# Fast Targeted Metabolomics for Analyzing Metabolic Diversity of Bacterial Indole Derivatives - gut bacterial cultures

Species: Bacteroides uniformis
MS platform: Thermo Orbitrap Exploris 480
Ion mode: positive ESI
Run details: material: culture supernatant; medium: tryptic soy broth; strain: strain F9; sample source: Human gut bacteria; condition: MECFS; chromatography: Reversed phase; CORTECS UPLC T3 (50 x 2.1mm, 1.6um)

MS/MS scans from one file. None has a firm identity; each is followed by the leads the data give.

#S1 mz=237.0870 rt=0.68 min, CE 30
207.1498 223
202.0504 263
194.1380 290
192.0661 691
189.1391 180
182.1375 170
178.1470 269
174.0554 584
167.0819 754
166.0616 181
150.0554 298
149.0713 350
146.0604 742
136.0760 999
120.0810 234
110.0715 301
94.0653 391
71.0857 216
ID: Likely Formylkynurenine, NC(CC(=O)c1ccccc1NC=O)C(=O)O (C11H12N2O4, [M+H]+). (p = 0.75).
Fragment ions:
  94.0653: C6H8N+
  120.0810: C8H10N+
  136.0760: C8H10NO+
  146.0604: C9H8NO+
  149.0713: C8H9N2O+
  150.0554: C8H8NO2+ (*C(=O)c1ccccc1NC=O)
  167.0819: C8H11N2O2+
  174.0554: C10H8NO2+
  192.0661: C10H10NO3+
  202.0504: C11H8NO3+
Candidates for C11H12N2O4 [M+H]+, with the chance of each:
  Formylkynurenine, NC(CC(=O)c1ccccc1NC=O)C(=O)O: 75%
  4-(2-aminophenyl)-2-formamido-4-oxobutanoic acid, Nc1ccccc1C(=O)CC(NC=O)C(=O)O: 12%
  something else: 13%

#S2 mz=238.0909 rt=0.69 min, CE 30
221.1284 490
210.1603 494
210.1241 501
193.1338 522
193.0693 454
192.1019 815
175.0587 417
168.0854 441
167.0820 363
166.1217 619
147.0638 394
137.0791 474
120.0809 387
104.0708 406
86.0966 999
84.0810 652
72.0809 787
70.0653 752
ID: Mass differences fit CH3NO to 193.0693. Small ions: 120.0809 C8H10N+, 104.0708 C4H10NO2+, 86.0966 C5H12N+, 84.0810 C5H10N+, 72.0809 C4H10N+, 70.0653 C4H8N+. Commonly read as 120.0809 (phenylalanine immonium), 86.0966 (leucine or isoleucine immonium), 84.0810 (lysine or pipecolate immonium), though other structures fit. No confident formula. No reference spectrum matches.

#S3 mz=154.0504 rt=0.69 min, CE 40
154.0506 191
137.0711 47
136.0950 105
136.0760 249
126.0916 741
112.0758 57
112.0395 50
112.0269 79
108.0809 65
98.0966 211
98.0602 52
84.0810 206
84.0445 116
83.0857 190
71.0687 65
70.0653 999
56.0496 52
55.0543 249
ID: Tentative composition C7H8NO3+. A better scan would help confirm this.

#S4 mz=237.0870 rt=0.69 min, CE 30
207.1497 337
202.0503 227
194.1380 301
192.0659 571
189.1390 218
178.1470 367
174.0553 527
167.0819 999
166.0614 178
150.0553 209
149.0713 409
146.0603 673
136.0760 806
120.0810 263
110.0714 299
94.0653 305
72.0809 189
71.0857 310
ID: Likely Formylkynurenine, NC(CC(=O)c1ccccc1NC=O)C(=O)O (C11H12N2O4, [M+H]+). (p = 0.74).
Fragment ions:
  94.0653: C6H8N+
  120.0810: C8H10N+
  136.0760: C8H10NO+
  146.0603: C9H8NO+
  149.0713: C8H9N2O+
  150.0553: C8H8NO2+ (*C(=O)c1ccccc1NC=O)
  167.0819: C8H11N2O2+
  174.0553: C10H8NO2+
  192.0659: C10H10NO3+
  202.0503: C11H8NO3+
Candidates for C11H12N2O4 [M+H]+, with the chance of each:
  Formylkynurenine, NC(CC(=O)c1ccccc1NC=O)C(=O)O: 74%
  4-(2-aminophenyl)-2-formamido-4-oxobutanoic acid, Nc1ccccc1C(=O)CC(NC=O)C(=O)O: 12%
  something else: 14%

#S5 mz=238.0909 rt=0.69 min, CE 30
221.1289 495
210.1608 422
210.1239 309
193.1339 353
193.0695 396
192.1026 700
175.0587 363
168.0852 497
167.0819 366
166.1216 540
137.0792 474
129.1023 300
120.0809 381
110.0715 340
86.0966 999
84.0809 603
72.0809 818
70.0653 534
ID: Tentative composition C11H13N2O4+. What was isolated is the M+1 isotope of that ion.

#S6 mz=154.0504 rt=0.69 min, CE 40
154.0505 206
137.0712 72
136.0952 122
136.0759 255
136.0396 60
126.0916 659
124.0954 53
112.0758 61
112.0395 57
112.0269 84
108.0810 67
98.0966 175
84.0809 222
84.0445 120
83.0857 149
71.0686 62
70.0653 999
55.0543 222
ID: Tentative composition C7H8NO3+. A better scan would help confirm this.

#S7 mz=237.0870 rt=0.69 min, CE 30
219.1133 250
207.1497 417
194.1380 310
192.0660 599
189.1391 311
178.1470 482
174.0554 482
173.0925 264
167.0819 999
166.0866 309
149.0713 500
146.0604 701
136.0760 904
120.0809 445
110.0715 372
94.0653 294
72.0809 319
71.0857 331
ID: Likely Formylkynurenine, NC(CC(=O)c1ccccc1NC=O)C(=O)O (C11H12N2O4, [M+H]+). (p = 0.73).
Fragment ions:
  94.0653: C6H8N+
  120.0809: C8H10N+
  136.0760: C8H10NO+
  146.0604: C9H8NO+
  149.0713: C8H9N2O+
  166.0866: C9H12NO2+
  167.0819: C8H11N2O2+
  174.0554: C10H8NO2+
  192.0660: C10H10NO3+
Candidates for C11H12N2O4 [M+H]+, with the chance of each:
  Formylkynurenine, NC(CC(=O)c1ccccc1NC=O)C(=O)O: 73%
  4-(2-aminophenyl)-2-formamido-4-oxobutanoic acid, Nc1ccccc1C(=O)CC(NC=O)C(=O)O: 12%
  something else: 15%

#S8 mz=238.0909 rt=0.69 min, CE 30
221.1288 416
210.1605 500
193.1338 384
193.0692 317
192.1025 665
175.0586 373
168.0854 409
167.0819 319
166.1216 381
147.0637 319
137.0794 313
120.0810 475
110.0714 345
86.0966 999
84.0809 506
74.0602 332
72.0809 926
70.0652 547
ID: Tentative composition C11H13N2O4+. What was isolated is the M+1 isotope of that ion.

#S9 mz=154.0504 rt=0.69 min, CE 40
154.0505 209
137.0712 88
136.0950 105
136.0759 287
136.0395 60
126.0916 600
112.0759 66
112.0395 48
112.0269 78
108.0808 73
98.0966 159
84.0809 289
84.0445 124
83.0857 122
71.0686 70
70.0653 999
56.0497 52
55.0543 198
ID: Tentative composition C7H8NO3+. A better scan would help confirm this.

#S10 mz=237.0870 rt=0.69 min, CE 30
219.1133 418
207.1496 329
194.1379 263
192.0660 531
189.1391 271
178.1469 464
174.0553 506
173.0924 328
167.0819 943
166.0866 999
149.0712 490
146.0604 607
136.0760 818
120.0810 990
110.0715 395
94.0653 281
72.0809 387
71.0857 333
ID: [M+H]+ of C11H12N2O4; probably Formylkynurenine, NC(CC(=O)c1ccccc1NC=O)C(=O)O or a near isomer. (p = 0.78).
Fragment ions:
  94.0653: C6H8N+
  120.0810: C8H10N+
  136.0760: C8H10NO+
  146.0604: C9H8NO+
  149.0712: C8H9N2O+
  166.0866: C9H12NO2+
  167.0819: C8H11N2O2+
  174.0553: C10H8NO2+
  192.0660: C10H10NO3+
Candidates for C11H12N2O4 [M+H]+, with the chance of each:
  Formylkynurenine, NC(CC(=O)c1ccccc1NC=O)C(=O)O: 49%
  4-(2-aminophenyl)-2-formamido-4-oxobutanoic acid, Nc1ccccc1C(=O)CC(NC=O)C(=O)O: 10%
  something else: 41%

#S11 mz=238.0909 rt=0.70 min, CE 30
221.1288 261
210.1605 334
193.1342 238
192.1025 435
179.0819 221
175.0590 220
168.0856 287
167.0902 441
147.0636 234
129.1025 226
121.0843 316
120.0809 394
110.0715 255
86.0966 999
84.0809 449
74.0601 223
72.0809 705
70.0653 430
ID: Tentative composition C11H13N2O4+. What was isolated is the M+1 isotope of that ion.

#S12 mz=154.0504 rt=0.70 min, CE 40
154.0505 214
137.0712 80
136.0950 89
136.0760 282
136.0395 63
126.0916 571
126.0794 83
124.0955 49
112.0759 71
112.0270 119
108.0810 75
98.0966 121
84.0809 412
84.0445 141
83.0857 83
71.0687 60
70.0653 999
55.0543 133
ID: Tentative composition C7H8NO3+. A better scan would help confirm this.

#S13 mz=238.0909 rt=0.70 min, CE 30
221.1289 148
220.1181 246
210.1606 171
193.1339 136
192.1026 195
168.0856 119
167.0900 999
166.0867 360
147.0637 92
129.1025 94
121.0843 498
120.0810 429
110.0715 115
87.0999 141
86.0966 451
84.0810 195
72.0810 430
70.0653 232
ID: Tentative composition C11H13N2O4+. What was isolated is the M+1 isotope of that ion.

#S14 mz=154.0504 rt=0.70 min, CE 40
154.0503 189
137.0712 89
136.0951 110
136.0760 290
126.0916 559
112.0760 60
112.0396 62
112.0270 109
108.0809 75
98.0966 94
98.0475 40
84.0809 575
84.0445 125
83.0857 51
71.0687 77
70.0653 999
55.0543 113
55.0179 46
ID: Tentative composition C7H8NO3+. A better scan would help confirm this.

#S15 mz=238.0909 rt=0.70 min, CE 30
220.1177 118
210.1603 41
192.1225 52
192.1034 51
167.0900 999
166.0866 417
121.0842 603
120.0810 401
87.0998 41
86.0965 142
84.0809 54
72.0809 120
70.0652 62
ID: The ion is C11H13N2O4+. What was isolated is the M+1 isotope of that ion.

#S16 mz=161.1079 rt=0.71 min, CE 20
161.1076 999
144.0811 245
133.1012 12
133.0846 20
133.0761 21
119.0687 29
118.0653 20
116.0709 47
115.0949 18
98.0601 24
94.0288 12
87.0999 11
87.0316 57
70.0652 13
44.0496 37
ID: Likely formula C10H12N2 ([M+H]+, ion C10H13N2+). (p = 0.82).
Fragment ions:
  44.0496: C2H6N+
  70.0652: C4H8N+
  118.0653: C8H8N+
  133.0761: C8H9N2+
  144.0811: C10H10N+
  161.1076: C10H13N2+ (precursor)
Candidates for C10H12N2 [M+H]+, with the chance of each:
  Anatabine, C1=CCC(c2cccnc2)NC1: 18%
  Tryptamine, NCCc1c[nH]c2ccccc12: 8%
  3,12-diazatricyclo[7.2.1.02,7]dodeca-2(7),3,5-triene, c1cnc2c(c1)CC1CCC2N1: 6%
  4-methyl-4,5-dihydro-1H-1,3-benzodiazepine, CC1Cc2ccccc2NC=N1: 4%
  something else: 64%

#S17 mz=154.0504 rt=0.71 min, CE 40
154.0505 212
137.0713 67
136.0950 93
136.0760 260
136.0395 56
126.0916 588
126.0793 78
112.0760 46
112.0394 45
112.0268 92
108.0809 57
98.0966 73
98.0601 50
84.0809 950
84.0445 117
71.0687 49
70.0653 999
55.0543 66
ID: Tentative composition C7H8NO3+. A better scan would help confirm this.

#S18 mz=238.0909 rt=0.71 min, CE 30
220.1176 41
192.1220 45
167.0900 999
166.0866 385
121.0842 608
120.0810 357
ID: The ion is C11H13N2O4+. What was isolated is the M+1 isotope of that ion.

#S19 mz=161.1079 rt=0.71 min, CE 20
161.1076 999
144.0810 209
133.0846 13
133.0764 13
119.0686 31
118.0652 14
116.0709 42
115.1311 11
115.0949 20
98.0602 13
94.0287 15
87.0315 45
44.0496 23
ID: Likely formula C10H12N2 ([M+H]+, ion C10H13N2+). (p = 0.81).
Fragment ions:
  44.0496: C2H6N+
  118.0652: C8H8N+
  133.0764: C8H9N2+
  144.0810: C10H10N+
  161.1076: C10H13N2+ (precursor)
Candidates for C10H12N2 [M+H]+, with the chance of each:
  Anatabine, C1=CCC(c2cccnc2)NC1: 18%
  Tryptamine, NCCc1c[nH]c2ccccc12: 8%
  3,12-diazatricyclo[7.2.1.02,7]dodeca-2(7),3,5-triene, c1cnc2c(c1)CC1CCC2N1: 6%
  4-methyl-4,5-dihydro-1H-1,3-benzodiazepine, CC1Cc2ccccc2NC=N1: 4%
  something else: 64%

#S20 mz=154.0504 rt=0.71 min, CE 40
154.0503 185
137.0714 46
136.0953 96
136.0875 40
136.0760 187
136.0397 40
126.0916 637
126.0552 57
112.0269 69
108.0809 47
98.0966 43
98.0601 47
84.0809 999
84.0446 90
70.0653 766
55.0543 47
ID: Tentative composition C7H8NO3+. A better scan would help confirm this.

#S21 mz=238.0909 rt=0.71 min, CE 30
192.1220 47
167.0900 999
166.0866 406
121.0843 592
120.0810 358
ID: The ion is C11H13N2O4+. What was isolated is the M+1 isotope of that ion.

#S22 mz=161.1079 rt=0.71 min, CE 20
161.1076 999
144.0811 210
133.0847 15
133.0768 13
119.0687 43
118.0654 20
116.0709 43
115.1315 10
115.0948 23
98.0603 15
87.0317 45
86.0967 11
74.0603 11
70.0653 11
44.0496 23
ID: Likely formula C10H12N2 ([M+H]+, ion C10H13N2+). (p = 0.82).
Fragment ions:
  44.0496: C2H6N+
  70.0653: C4H8N+
  118.0654: C8H8N+
  133.0768: C8H9N2+
  144.0811: C10H10N+
  161.1076: C10H13N2+ (precursor)
Candidates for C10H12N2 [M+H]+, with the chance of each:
  Anatabine, C1=CCC(c2cccnc2)NC1: 18%
  Tryptamine, NCCc1c[nH]c2ccccc12: 8%
  3,12-diazatricyclo[7.2.1.02,7]dodeca-2(7),3,5-triene, c1cnc2c(c1)CC1CCC2N1: 6%
  4-methyl-4,5-dihydro-1H-1,3-benzodiazepine, CC1Cc2ccccc2NC=N1: 4%
  something else: 64%

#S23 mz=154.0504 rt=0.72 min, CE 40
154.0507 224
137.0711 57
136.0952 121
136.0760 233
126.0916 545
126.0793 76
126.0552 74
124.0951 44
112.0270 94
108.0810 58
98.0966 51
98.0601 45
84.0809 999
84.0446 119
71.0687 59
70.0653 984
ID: Tentative composition C7H8NO3+. A better scan would help confirm this.

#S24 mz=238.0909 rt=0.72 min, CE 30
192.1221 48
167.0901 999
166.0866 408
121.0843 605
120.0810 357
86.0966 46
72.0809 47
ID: The ion is C11H13N2O4+. What was isolated is the M+1 isotope of that ion.

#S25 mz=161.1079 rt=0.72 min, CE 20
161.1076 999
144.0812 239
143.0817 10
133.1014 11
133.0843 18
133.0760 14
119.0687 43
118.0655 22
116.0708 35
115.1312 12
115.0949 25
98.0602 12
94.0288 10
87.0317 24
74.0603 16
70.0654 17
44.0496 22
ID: Likely formula C10H12N2 ([M+H]+, ion C10H13N2+). (p = 0.83).
Fragment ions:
  44.0496: C2H6N+
  70.0654: C4H8N+
  118.0655: C8H8N+
  133.0760: C8H9N2+
  144.0812: C10H10N+
  161.1076: C10H13N2+ (precursor)
Candidates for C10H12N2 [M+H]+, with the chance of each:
  Tryptamine, NCCc1c[nH]c2ccccc12: 19%
  Anatabine, C1=CCC(c2cccnc2)NC1: 4%
  something else: 77%
